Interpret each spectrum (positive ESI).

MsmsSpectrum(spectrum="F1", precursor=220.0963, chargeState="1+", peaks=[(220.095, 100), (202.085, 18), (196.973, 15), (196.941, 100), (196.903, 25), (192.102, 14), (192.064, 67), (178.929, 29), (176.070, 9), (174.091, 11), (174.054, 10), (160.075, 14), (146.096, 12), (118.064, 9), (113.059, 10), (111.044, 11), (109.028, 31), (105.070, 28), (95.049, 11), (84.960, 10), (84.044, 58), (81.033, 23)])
The ion is C12H14NO3+. RT 0.7 min.
Peak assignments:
  81.033 C5H5O+ loss of C7H9NO2
  84.044 C4H6NO+ loss of C8H8O2
  95.049 C6H7O+ loss of C6H7NO2
  105.070 C8H9+ loss of C4H5NO3
  109.028 C6H5O2+ loss of C6H9NO
  111.044 C6H7O2+ loss of C6H7NO
  113.059 C6H9O2+ loss of C6H5NO
  118.064 C8H8N+ loss of C4H6O3
  146.096 C10H12N+ loss of C2H2O3
  160.075 C10H10NO+ loss of C2H4O2
  174.054 C10H8NO2+ loss of C2H6O
  174.091 C11H12NO+ loss of CH2O2
  176.070 C10H10NO2+ loss of C2H4O
  192.064 C10H10NO3+ loss of C2H4
  192.102 C11H14NO2+ loss of CO
  220.095 precursor

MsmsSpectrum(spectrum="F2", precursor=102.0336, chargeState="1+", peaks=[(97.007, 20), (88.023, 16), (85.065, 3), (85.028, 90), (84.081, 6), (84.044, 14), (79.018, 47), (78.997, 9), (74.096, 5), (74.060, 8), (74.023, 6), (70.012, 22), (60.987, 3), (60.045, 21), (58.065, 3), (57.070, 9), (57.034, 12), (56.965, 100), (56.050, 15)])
Not annotated. RT 0.7 min.

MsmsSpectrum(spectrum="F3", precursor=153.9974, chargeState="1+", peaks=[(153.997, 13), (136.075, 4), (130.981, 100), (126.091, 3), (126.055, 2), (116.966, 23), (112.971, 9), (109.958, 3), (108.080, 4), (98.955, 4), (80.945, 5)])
Likely inorganic or metal-containing ion. RT 0.7 min.

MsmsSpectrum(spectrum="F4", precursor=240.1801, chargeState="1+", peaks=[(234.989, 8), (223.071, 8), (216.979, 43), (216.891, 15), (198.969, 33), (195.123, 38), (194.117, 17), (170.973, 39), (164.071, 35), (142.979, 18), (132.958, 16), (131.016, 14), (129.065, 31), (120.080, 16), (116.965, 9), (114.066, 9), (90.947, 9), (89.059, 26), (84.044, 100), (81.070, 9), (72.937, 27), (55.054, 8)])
Precursor loses C2H7N to 195.123. By mass alone: 114.066 C4H8N3O+, 55.054 C4H7+. RT 0.7 min.

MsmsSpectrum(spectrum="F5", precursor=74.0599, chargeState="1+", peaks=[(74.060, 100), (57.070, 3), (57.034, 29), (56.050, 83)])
Tentatively Aminoacetone, CC(=O)CN (C3H7NO, [M+H]+). RT 0.7 min.
Ranked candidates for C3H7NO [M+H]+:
  Aminoacetone, CC(=O)CN (0.52)
  none of these (0.48)
Peak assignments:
  56.050 C3H6N+ loss of H2O
  57.034 C3H5O+ loss of NH3
  74.060 precursor

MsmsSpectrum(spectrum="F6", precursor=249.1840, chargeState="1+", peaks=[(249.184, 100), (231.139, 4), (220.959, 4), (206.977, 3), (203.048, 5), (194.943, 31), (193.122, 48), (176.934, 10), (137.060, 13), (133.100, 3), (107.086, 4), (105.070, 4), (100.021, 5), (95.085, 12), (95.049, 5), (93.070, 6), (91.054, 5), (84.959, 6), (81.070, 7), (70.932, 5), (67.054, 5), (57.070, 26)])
Likely formula C16H24O2 ([M+H]+, ion C16H25O2+). RT 0.8 min.
Peak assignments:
  57.070 C4H9+ loss of C12H16O2
  67.054 C5H7+ loss of C11H18O2
  81.070 C6H9+ loss of C10H16O2
  91.054 C7H7+ loss of C9H18O2
  93.070 C7H9+ loss of C9H16O2
  95.049 C6H7O+ loss of C10H18O
  95.085 C7H11+ loss of C9H14O2
  105.070 C8H9+ loss of C8H16O2
  107.086 C8H11+ loss of C8H14O2
  133.100 C10H13+ loss of C6H12O2
  137.060 C8H9O2+ loss of C8H16
  193.122 C12H17O2+ loss of C4H8
  249.184 precursor

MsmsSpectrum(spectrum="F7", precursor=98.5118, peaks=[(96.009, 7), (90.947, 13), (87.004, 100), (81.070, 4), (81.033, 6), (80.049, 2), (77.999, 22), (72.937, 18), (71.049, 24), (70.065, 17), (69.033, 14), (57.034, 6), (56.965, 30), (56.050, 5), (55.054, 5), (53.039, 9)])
Not annotated. RT 0.8 min.

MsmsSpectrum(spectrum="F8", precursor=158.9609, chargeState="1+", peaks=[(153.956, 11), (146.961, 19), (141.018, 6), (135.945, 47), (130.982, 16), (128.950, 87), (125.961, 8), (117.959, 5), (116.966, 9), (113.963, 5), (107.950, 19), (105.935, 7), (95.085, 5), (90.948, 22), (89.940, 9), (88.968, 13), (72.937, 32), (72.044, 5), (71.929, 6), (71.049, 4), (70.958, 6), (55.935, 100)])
Likely inorganic or metal-containing ion. RT 0.8 min.

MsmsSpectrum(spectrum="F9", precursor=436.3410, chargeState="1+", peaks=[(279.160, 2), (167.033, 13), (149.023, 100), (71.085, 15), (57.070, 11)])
Likely formula C26H42O4 ([M+NH4]+, ion C26H46NO4+). Likely class: Benzene and substituted derivatives. RT 0.8 min.
Ranked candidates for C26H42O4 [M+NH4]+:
  Dinonyl phthalate, CCCCCCCCCOC(=O)c1ccccc1C(=O)OCCCCCCCCC (0.11)
  Octyl decyl phthalate, CCCCCCCCCCOC(=O)c1ccccc1C(=O)OCCCCCCCC (0.05)
  1-O-heptyl 2-O-undecyl benzene-1,2-dicarboxylate, CCCCCCCCCCCOC(=O)c1ccccc1C(=O)OCCCCCCC (0.04)
  bis(2-ethylheptyl) benzene-1,2-dicarboxylate, CCCCCC(CC)COC(=O)c1ccccc1C(=O)OCC(CC)CCCCC (0.03)
  none of these (0.77)
Peak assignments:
  57.070 C4H9+
  71.085 C5H11+
  149.023 C8H5O3+
  167.033 C8H7O4+

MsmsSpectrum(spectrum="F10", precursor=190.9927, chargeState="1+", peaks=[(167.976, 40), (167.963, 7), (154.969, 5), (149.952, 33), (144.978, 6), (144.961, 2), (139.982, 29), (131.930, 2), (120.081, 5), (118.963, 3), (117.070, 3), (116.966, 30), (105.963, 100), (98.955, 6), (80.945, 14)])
Likely inorganic or metal-containing ion. RT 0.8 min.

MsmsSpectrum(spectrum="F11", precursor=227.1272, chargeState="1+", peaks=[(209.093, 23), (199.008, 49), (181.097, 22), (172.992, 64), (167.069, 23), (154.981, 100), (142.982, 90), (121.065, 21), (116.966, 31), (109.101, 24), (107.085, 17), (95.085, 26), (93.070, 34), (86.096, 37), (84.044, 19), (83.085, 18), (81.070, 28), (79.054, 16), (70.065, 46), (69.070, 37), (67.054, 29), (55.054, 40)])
Precursor loses C5H8O4 to 95.085, C6H10O4 to 81.070. By mass alone: 121.065 C8H9O+, 109.101 C8H13+, 107.085 C8H11+, 95.085 C7H11+, 93.070 C7H9+, 86.096 C5H12N+, 83.085 C6H11+, 81.070 C6H9+, 79.054 C6H7+, 70.065 C4H8N+, 69.070 C5H9+, 67.054 C5H7+, 55.054 C4H7+. RT 0.8 min.

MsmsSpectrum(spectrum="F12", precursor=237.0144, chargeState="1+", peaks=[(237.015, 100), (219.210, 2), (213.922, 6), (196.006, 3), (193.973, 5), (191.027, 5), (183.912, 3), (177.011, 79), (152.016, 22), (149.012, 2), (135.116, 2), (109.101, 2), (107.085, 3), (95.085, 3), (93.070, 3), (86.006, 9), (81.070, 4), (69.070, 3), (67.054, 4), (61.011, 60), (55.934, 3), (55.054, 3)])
Tentatively 2-(4,5-dihydro-1,3-thiazol-2-yl)-1,3-benzothiazol-6-ol, Oc1ccc2nc(C3=NCCS3)sc2c1 (C10H8N2OS2, [M+H]+). Likely class: Benzothiazoles. RT 0.8 min.
Ranked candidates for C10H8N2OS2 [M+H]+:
  2-(4,5-dihydro-1,3-thiazol-2-yl)-1,3-benzothiazol-6-ol, Oc1ccc2nc(C3=NCCS3)sc2c1 (0.52)
  2-(4,5-dihydro-1,3-thiazol-2-yl)-1,2-benzothiazol-3-one, O=c1c2ccccc2sn1C1=NCCS1 (0.04)
  2-(4,5-dihydro-1,3-thiazol-2-yl)-1,3-benzothiazol-4-ol, Oc1cccc2sc(C3=NCCS3)nc12 (0.04)
  none of these (0.40)
Peak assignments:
  61.011 C2H5S+ loss of C8H4N2OS
  86.006 C3H4NS+ loss of C7H5NOS
  152.016 C7H6NOS+ loss of C3H3NS
  177.011 C8H5N2OS+ loss of C2H4S
  191.027 C9H7N2OS+ loss of CH2S
  237.015 precursor

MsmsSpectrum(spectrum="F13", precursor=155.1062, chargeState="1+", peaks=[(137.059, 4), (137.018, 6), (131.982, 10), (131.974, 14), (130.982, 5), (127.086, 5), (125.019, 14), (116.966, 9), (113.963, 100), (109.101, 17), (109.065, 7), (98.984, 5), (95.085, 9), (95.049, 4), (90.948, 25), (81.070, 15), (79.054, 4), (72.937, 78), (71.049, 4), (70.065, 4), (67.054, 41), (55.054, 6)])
Likely formula C9H14O2 ([M+H]+, ion C9H15O2+). Much of the strong signal is not assigned to this ion. RT 0.8 min.

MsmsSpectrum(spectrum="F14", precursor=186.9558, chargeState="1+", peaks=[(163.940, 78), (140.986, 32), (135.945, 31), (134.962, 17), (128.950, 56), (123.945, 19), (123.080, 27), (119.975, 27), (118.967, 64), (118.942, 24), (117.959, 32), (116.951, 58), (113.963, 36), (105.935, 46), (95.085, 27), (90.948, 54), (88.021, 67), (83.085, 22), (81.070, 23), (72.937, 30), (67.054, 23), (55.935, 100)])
Likely inorganic or metal-containing ion. RT 0.8 min.

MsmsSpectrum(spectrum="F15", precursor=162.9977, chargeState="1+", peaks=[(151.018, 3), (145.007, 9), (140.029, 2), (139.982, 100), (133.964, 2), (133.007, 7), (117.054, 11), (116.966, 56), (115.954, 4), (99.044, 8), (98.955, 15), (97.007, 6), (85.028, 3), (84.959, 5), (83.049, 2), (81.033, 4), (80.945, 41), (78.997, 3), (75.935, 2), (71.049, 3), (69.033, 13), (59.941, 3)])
No annotation. RT 0.9 min.

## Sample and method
MS platform: Q Exactive
Run type: blank
Method: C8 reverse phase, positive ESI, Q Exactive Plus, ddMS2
Project: Mice GIMap Stomach Positive
Repository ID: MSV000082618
